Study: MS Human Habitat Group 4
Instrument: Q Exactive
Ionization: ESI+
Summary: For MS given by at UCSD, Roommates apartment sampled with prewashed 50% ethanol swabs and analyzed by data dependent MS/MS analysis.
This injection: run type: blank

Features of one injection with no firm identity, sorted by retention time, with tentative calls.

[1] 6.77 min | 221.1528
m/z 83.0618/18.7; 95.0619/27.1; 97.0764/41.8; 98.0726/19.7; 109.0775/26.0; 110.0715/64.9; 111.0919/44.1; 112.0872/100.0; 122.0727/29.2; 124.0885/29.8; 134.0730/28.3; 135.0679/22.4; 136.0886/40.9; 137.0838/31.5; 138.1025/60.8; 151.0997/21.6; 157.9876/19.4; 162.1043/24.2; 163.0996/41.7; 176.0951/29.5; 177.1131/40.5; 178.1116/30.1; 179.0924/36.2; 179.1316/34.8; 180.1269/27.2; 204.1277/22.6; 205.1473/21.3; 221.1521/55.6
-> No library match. No formula scored well. Precursor loses NH3 to 204.1277, C2H7N to 176.0951. Small ions: 138.1025 C7H12N3+, 112.0872 C5H10N3+, 110.0715 C5H8N3+.

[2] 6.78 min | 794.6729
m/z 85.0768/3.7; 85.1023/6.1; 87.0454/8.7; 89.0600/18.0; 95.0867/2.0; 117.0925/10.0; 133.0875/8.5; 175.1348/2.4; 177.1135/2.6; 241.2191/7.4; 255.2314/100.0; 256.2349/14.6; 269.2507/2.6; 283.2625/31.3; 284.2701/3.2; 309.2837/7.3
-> Ion C44H92NO10+, likely [M+NH4]+ of C44H88O10; structure open.
Annotated peaks: m/z 85.1023 C6H13+; m/z 255.2314 C16H31O2+
Chance of each structure for C44H88O10 [M+NH4]+: 48% CCCCCCCCCCCCCCCC(=O)OCCOCCOCCOCCOCCOCCOCCOCCOCCCCCCCCCCCC; 5% CCCCCCCCCCCCCCOCCOCCOCCOCCOCCOCCOCCOCCOC(=O)CCCCCCCCCCCCC (in silico); 47% other

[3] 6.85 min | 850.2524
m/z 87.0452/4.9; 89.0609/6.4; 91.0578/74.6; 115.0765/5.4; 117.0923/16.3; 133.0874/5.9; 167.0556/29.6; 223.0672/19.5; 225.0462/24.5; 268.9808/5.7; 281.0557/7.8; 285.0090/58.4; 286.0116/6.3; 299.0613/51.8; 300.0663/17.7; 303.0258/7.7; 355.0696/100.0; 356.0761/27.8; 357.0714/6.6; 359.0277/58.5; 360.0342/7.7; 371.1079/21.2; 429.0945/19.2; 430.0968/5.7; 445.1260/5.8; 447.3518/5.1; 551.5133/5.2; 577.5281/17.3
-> Reads as siloxane background ion.

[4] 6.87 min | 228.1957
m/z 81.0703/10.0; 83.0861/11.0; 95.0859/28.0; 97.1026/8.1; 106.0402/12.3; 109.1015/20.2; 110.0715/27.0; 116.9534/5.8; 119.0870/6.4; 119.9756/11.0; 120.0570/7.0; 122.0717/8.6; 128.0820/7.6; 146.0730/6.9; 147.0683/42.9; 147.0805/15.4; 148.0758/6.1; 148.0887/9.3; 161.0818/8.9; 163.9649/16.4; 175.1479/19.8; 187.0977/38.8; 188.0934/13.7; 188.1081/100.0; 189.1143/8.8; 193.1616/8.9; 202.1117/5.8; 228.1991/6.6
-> Ion formula probably C13H26NO2+. Much of the strong signal is not assigned to this ion.

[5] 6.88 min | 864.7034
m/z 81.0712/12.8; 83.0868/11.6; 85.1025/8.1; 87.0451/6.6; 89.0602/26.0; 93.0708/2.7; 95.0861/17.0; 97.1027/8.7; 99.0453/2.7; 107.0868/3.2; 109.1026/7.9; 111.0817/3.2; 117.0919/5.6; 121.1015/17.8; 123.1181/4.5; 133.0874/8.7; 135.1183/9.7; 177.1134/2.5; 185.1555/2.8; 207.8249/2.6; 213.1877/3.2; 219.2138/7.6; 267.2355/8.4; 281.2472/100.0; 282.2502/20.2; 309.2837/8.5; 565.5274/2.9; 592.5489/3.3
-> Ion formula probably C55H94NO6+.
Annotated peaks: m/z 87.0451 C4H7O2+; m/z 95.0861 C7H11+; m/z 117.0919 C6H13O2+; m/z 121.1015 C9H13+; m/z 123.1181 C9H15+; m/z 281.2472 C18H33O2+

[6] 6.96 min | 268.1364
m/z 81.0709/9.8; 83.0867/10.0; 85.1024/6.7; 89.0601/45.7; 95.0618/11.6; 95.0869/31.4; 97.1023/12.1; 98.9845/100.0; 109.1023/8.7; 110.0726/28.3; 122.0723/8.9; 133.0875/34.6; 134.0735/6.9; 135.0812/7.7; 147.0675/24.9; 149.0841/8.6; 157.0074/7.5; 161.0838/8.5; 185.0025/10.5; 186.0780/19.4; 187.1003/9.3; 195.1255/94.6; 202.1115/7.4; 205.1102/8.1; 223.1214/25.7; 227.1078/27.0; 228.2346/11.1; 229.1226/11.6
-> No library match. No formula scored well. Small ions: 135.0812 C9H11O+, 89.0601 C4H9O2+.

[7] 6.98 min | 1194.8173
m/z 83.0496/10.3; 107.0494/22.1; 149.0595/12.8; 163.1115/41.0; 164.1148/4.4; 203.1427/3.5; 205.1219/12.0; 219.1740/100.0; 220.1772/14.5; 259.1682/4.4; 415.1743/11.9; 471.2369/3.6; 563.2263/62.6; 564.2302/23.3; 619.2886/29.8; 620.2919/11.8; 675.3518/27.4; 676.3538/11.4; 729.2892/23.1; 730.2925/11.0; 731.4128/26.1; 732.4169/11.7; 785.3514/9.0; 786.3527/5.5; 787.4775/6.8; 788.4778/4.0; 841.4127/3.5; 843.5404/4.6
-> [M+NH4]+ of C73H108O12, probably Antioxidant 1010, CC(C)(C)c1cc(CCC(=O)OCC(COC(=O)CCc2cc(C(C)(C)C)c(O)c(C(C)(C)C)c2)(COC(=O)CCc2cc(C(C)(C)C)c(O)c(C(C)(C)C)c2)COC(=O)CCc2cc(C(C)(C)C)c(O)c(C(C)(C)C)c2)cc(C(C)(C)C)c1O. Another ion of the same compound would help confirm this.
Annotated peaks: m/z 83.0496 C5H7O+; m/z 107.0494 C7H7O+ hydroxybenzyl; m/z 149.0595 C9H9O2+; m/z 163.1115 C11H15O+; m/z 219.1740 C15H23O+; m/z 415.1743 C23H27O7+; m/z 675.3518 C40H51O9+; m/z 729.2892 C41H45O12+; m/z 786.3527 C44H52NO12+; m/z 787.4775 C48H67O9+; m/z 843.5404 C52H75O9+

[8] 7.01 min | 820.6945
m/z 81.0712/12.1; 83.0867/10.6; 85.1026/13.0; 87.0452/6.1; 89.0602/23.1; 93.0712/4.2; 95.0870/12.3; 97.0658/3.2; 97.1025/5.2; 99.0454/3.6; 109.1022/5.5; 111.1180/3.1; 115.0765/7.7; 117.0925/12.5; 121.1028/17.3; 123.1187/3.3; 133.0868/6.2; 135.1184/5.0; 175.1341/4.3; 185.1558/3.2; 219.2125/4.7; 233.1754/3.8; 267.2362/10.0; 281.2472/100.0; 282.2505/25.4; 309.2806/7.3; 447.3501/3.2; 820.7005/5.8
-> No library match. No formula scored well. Small ions: 133.0868 C6H13O3+, 109.1022 C8H13+, 89.0602 C4H9O2+.

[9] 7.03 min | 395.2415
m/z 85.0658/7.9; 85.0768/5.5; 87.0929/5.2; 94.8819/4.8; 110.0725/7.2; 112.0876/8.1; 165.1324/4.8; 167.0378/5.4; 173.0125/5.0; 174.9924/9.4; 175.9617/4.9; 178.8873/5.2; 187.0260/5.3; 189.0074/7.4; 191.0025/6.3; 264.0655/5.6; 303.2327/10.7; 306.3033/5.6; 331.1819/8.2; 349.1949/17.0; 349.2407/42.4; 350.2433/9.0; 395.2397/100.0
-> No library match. No formula scored well. Small ions: 85.0768 C4H9N2+, 85.0658 C5H9O+.

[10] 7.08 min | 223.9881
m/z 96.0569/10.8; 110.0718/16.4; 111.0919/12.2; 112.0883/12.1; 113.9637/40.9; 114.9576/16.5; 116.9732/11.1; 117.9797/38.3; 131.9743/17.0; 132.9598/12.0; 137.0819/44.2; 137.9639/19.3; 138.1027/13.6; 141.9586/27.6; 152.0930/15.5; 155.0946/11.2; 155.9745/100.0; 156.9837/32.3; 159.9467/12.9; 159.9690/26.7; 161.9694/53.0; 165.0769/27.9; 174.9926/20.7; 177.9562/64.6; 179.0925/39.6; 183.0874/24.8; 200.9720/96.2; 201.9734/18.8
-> Reads as inorganic or metal-containing ion. This scan alone may not settle the call.

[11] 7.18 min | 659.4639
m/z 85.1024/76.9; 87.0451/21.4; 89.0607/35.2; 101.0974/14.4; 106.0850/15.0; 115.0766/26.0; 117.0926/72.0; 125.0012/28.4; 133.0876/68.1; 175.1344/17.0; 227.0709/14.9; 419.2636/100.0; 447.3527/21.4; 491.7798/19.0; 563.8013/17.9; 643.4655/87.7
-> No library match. No formula scored well. Small ions: 89.0607 C4H9O2+, 87.0451 C4H7O2+.

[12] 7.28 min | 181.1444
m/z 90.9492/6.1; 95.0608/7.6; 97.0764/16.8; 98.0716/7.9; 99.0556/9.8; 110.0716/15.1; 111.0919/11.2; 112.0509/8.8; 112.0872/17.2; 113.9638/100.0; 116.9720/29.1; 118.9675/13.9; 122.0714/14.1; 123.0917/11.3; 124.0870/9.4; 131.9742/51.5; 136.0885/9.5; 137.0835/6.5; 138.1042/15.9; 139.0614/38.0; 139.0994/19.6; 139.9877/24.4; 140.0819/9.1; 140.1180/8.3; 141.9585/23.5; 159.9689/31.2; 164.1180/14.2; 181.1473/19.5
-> Ion formula probably C9H17N4+. This spectrum alone may not be enough to confirm it. Much of the strong signal is not assigned to this ion.

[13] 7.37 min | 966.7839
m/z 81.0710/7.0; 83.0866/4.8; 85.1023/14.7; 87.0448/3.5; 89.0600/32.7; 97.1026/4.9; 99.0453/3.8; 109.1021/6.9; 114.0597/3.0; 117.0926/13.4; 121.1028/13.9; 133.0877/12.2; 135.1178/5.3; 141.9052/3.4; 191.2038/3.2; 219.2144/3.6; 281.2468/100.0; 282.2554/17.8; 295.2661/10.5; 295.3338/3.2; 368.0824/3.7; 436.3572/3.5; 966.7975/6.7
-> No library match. No formula scored well. Small ions: 135.1178 C10H15+, 109.1021 C8H13+, 89.0600 C4H9O2+.

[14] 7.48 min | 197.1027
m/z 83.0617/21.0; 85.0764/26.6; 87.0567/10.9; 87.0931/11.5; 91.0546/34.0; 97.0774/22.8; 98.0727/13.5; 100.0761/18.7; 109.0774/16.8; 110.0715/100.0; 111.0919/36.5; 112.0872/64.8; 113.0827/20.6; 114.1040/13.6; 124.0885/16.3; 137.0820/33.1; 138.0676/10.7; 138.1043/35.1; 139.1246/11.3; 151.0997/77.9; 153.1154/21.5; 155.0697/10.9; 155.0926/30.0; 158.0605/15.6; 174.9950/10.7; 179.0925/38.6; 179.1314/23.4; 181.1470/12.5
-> Ion C8H13N4O2+, likely [M+H]+ of C8H12N4O2; structure open.
Annotated peaks: m/z 85.0764 C4H9N2+; m/z 100.0761 C5H10NO+ loss of C3H3N3O; m/z 110.0715 C5H8N3+ loss of C3H5NO2; m/z 111.0919 C6H11N2+ loss of C2H2N2O2; m/z 112.0872 C5H10N3+ loss of C3H3NO2; m/z 113.0827 C4H9N4+ loss of C4H4O2; m/z 137.0820 C6H9N4+ loss of C2H4O2; m/z 155.0697 C6H9N3O2+•; m/z 155.0926 C6H11N4O+ loss of C2H2O; m/z 179.0925 C8H11N4O+ loss of H2O
Chance of each structure for C8H12N4O2 [M+H]+: 9% 2-acetamido-3-(1H-imidazol-5-yl)propanamide, CC(=O)NC(Cc1cnc[nH]1)C(N)=O; 6% N-acetyl-2-amino-3-(1H-imidazol-5-yl)propanamide, CC(=O)NC(=O)C(N)Cc1cnc[nH]1; 3% CC(=N)NC(Cc1cnc[nH]1)C(=O)O (in silico); 82% other

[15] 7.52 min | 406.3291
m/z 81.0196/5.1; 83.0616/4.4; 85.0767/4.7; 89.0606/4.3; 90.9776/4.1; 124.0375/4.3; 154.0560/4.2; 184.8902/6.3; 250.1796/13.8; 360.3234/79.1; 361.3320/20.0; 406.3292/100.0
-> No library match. No formula scored well. Small ions: 89.0606 C4H9O2+, 85.0767 C4H9N2+.
